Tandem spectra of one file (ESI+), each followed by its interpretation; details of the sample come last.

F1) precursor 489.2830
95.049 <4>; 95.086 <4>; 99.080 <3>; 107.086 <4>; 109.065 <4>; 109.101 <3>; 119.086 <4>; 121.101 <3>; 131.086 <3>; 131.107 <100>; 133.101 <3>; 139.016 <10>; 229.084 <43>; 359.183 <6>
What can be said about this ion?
Peaks explained: 229.084 C7H18O6P+, 139.016 C3H8O4P+, 131.107 C7H15O2+. Tentative composition C21H46O10P+. RT = 501 s

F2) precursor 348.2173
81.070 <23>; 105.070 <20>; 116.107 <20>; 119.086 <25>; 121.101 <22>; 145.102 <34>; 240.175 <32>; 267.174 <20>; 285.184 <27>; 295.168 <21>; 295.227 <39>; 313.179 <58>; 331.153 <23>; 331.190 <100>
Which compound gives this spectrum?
Fragments: 240.175 C17H22N+, 145.102 C11H13+, 121.101 C9H13+, 119.086 C9H11+, 105.070 C8H9+, 81.070 C6H9+. The ion is C20H30NO4+. RT = 533 s

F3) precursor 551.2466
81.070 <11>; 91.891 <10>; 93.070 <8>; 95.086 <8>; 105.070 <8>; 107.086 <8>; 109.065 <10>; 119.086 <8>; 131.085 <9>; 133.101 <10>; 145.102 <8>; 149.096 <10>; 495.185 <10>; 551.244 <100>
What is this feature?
Neutral losses: C4H8 to 495.185. Assigned ions: 109.065 C7H9O+, 81.070 C6H9+. Tentative composition C26H40NaO11+. RT = 516 s

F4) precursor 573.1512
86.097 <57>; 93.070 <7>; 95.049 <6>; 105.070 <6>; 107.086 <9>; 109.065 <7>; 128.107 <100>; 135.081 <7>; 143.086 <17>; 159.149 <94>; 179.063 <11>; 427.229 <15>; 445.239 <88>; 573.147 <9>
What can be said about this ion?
By mass alone: 159.149 C8H19N2O+, 143.086 C11H11+, 135.081 C9H11O+, 128.107 C7H14NO+, 109.065 C7H9O+, 107.086 C8H11+, 93.070 C7H9+, 86.097 C5H12N+. Commonly read as 86.097 (leucine or isoleucine immonium), though other structures fit. No confident formula. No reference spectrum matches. RT = 475 s

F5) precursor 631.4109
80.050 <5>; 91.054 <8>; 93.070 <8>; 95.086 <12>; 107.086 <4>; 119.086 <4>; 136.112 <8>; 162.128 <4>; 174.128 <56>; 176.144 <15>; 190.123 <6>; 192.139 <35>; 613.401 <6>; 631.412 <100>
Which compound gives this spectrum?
Neutral losses: H2O to 613.401. Formula candidates: C39H55N2O5+ (100% of fragment height). If right, neutral C39H54N2O5, [M+H]+. Under C39H55N2O5+: assigned ions: 192.139 C12H18NO+, 176.144 C12H18N+, 174.128 C12H16N+. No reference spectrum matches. RT = 467 s

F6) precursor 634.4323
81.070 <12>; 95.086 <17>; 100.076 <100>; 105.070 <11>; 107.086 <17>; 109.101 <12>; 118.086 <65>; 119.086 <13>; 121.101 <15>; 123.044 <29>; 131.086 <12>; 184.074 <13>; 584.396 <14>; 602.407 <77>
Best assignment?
Neutral losses: CH4O to 602.407. Fragments: 602.407 C35H56NO7+, 123.044 C7H7O2+, 118.086 C5H12NO2+, 107.086 C8H11+, 100.076 C5H10NO+, 95.086 C7H11+. Ion C36H60NO8+, likely [M+H]+ of C36H59NO8; structure open. RT = 490 s

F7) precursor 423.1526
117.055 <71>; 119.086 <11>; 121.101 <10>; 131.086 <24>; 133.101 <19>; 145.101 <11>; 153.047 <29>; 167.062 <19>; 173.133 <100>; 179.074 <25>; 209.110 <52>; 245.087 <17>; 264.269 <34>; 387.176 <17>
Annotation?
Neutral losses: HCl to 387.176. By mass alone: 173.133 C13H17+, 145.101 C11H13+, 133.101 C10H13+, 131.086 C10H11+, 121.101 C9H13+, 119.086 C9H11+, 117.055 C5H9O3+. No confident formula. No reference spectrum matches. RT = 505 s

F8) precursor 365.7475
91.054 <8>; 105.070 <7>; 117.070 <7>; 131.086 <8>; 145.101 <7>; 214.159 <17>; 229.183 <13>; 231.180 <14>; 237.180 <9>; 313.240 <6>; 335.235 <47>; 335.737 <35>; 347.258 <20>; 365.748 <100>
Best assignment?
Neutral losses: CH2O to 335.737. By mass alone: 145.101 C11H13+, 131.086 C10H11+, 117.070 C9H9+, 105.070 C8H9+, 91.054 C7H7+. Commonly read as 91.054 (benzyl or tropylium), though other structures fit. No confident formula. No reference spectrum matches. RT = 480 s

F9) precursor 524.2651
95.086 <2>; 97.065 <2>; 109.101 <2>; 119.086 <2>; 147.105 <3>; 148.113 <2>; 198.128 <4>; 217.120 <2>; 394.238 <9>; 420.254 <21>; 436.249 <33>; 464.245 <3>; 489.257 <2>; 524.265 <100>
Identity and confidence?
Formula candidates: C30H38NO7+ (89% of fragment height). If right, neutral C30H37NO7, [M+H]+. Under C30H38NO7+: peaks explained: 464.245 C28H34NO5+, 436.249 C27H34NO4+, 420.254 C27H34NO3+, 394.238 C25H32NO3+, 198.128 C14H16N+, 119.086 C9H11+. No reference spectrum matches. RT = 453 s

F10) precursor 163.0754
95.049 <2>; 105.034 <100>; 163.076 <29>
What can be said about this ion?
Ion C10H11O2+, likely [M+H]+ of C10H10O2; structure open. RT = 448 s.
Ranked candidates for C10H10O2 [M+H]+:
  Allyl benzoate, C=CCOC(=O)c1ccccc1 13%
  Benzoylacetone, CC(=O)CC(=O)c1ccccc1 13%
  1-(7-methoxycyclohepta-1,3,4,6-tetraen-1-yl)ethanone, COC1=CC=C=CC=C1C(C)=O 8%
  not listed 66%

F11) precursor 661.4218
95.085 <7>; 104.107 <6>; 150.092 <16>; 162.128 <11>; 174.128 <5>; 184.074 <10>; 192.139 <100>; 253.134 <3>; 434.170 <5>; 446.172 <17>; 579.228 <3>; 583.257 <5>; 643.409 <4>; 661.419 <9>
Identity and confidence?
Formula candidates: C40H57N2O6+ (71% of fragment height). If right, neutral C40H56N2O6, [M+H]+. Under C40H57N2O6+: main product ions: 192.139 C12H18NO+, 150.092 C9H12NO+. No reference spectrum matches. RT = 511 s

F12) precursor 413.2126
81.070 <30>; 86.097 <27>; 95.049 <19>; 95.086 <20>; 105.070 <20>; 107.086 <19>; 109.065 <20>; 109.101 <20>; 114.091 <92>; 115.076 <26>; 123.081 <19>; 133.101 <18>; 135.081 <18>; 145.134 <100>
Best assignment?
By mass alone: 145.134 C7H17N2O+, 115.076 C6H11O2+, 114.091 C6H12NO+, 109.065 C7H9O+, 105.070 C8H9+, 95.086 C7H11+, 86.097 C5H12N+, 81.070 C6H9+. Commonly read as 86.097 (leucine or isoleucine immonium), though other structures fit. Formula candidates: C16H33N2O10+ (100% of fragment height). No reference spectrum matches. RT = 497 s

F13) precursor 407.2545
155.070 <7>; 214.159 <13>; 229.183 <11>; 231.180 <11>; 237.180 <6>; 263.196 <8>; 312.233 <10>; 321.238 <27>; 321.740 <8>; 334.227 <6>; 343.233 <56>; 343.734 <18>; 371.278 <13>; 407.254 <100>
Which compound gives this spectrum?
Neutral losses: HCl to 371.278. By mass alone: 155.070 C8H11O3+. No confident formula. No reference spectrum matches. RT = 482 s

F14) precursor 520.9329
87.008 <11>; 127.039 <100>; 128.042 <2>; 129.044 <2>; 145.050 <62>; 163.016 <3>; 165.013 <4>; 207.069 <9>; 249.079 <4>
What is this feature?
By mass alone: 145.050 C6H9O4+, 127.039 C6H7O3+, 87.008 C3H3O3+. No confident formula. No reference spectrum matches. RT = 477 s

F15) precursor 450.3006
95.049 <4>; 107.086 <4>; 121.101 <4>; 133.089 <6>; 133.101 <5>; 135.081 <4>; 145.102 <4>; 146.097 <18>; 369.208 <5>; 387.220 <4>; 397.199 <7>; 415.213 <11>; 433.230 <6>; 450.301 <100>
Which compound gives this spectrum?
By mass alone: 146.097 C10H12N+, 145.102 C11H13+, 135.081 C9H11O+, 133.101 C10H13+, 121.101 C9H13+, 107.086 C8H11+, 95.049 C6H7O+. No confident formula. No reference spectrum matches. RT = 483 s

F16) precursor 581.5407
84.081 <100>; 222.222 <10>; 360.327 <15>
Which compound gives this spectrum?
Formula candidates: C39H69N2O+ (94% of fragment height). If right, neutral C39H68N2O, [M+H]+. Under C39H69N2O+: peaks explained: 360.327 C24H42NO+, 222.222 C15H28N+, 84.081 C5H10N+. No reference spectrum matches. RT = 528 s

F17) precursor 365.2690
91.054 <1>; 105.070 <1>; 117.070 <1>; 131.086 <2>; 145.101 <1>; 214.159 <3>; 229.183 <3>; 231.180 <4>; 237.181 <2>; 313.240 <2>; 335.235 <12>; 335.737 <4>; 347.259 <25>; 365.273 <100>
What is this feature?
Neutral losses: H2O to 347.259. By mass alone: 145.101 C11H13+, 131.086 C10H11+, 105.070 C8H9+, 91.054 C7H7+. No confident formula. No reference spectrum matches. RT = 478 s

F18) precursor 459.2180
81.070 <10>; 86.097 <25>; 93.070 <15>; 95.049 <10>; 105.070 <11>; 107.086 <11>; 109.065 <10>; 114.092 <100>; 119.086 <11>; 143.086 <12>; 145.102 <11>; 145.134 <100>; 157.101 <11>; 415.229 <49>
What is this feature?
Neutral losses: CO2 to 415.229. Peaks explained: 415.229 C22H37Cl2N2O+, 145.134 C7H17N2O+, 114.092 C6H12NO+. Tentative composition C23H37Cl2N2O3+. RT = 516 s

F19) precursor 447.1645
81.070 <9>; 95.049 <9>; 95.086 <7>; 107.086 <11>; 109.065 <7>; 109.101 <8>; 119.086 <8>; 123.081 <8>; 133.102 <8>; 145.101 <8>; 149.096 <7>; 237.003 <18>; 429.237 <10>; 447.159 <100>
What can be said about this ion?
By mass alone: 145.101 C11H13+, 133.102 C10H13+, 123.081 C8H11O+, 119.086 C9H11+, 109.101 C8H13+, 107.086 C8H11+, 95.049 C6H7O+, 81.070 C6H9+. No confident formula. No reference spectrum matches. RT = 466 s

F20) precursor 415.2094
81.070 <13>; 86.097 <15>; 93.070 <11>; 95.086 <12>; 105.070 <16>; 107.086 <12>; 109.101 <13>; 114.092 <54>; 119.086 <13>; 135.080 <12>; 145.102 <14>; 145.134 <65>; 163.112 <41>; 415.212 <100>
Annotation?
By mass alone: 163.112 C11H15O+, 145.134 C7H17N2O+, 145.102 C11H13+, 119.086 C9H11+, 114.092 C6H12NO+, 109.101 C8H13+, 105.070 C8H9+, 86.097 C5H12N+. Commonly read as 86.097 (leucine or isoleucine immonium), though other structures fit. Formula candidates: C20H27N6O4+ (85% of fragment height). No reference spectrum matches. RT = 496 s

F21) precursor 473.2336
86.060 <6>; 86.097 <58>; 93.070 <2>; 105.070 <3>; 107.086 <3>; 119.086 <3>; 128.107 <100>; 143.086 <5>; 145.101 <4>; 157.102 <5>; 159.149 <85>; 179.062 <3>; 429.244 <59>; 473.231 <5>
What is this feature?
Neutral losses: CO2 to 429.244. By mass alone: 159.149 C8H19N2O+, 143.086 C11H11+, 128.107 C7H14NO+, 86.097 C5H12N+, 86.060 C4H8NO+. Commonly read as 86.097 (leucine or isoleucine immonium), though other structures fit. No confident formula. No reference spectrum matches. RT = 527 s

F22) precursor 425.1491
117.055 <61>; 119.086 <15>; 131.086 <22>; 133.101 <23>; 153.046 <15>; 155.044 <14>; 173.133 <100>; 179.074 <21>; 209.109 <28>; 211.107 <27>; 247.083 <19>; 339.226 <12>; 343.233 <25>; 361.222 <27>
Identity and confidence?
By mass alone: 173.133 C13H17+, 133.101 C10H13+, 131.086 C10H11+, 119.086 C9H11+, 117.055 C5H9O3+. No confident formula. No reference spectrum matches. RT = 506 s

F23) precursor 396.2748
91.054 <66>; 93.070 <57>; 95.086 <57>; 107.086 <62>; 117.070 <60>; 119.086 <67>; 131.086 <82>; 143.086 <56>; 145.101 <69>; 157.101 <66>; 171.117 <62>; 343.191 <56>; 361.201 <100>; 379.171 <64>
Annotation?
Fragments: 171.117 C13H15+, 157.101 C12H13+, 145.101 C11H13+, 131.086 C10H11+, 119.086 C9H11+, 91.054 C7H7+. Ion C22H38NO5+, likely [M+NH4]+ of C22H34O5; structure open. RT = 493 s

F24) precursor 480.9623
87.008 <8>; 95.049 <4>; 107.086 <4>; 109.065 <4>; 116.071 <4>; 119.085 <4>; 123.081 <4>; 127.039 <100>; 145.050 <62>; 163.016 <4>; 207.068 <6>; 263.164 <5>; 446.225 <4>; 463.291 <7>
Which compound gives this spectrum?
By mass alone: 145.050 C6H9O4+, 127.039 C6H7O3+, 87.008 C3H3O3+. No confident formula. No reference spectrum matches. RT = 469 s

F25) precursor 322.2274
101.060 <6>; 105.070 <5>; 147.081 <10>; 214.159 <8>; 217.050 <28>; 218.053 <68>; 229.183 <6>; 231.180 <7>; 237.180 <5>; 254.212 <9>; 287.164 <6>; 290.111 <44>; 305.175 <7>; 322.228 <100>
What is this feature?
By mass alone: 105.070 C8H9+, 101.060 C5H9O2+. No confident formula. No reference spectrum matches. RT = 450 s

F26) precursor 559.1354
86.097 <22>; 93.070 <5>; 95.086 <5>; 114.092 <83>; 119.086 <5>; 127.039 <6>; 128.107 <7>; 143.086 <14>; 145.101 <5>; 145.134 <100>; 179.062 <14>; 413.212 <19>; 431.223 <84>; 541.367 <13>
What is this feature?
By mass alone: 145.134 C7H17N2O+, 145.101 C11H13+, 143.086 C11H11+, 128.107 C7H14NO+, 127.039 C6H7O3+, 114.092 C6H12NO+, 93.070 C7H9+, 86.097 C5H12N+. Commonly read as 86.097 (leucine or isoleucine immonium), though other structures fit. No confident formula. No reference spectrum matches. RT = 459 s

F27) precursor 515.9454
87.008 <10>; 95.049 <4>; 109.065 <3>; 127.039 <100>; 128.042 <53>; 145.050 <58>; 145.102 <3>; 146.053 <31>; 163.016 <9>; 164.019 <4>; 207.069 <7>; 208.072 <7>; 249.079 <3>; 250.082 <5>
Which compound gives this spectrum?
By mass alone: 145.050 C6H9O4+, 127.039 C6H7O3+, 87.008 C3H3O3+. No confident formula. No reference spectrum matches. RT = 479 s

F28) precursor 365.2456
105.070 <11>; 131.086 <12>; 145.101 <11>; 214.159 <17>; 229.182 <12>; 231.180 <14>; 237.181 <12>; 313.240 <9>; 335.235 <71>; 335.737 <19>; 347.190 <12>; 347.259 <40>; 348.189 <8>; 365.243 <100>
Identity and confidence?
Neutral losses: CH2O to 335.235. By mass alone: 145.101 C11H13+, 131.086 C10H11+, 105.070 C8H9+. No confident formula. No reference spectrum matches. RT = 491 s

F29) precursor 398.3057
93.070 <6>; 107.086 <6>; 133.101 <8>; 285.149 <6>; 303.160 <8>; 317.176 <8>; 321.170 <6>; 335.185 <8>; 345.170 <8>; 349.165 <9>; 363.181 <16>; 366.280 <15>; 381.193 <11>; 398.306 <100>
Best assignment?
Neutral losses: CH4O to 366.280. Main product ions: 366.280 C25H36NO+, 133.101 C10H13+, 107.086 C8H11+. Tentative composition C26H40NO2+. RT = 470 s

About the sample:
Source given for the study: Ocean Environmental Samples
MS platform: Q Exactive
Sample metadata: method: Q Exactive LC-MS
Study: 220420 PlumesBlooms EnvMetabOrbi
Accession: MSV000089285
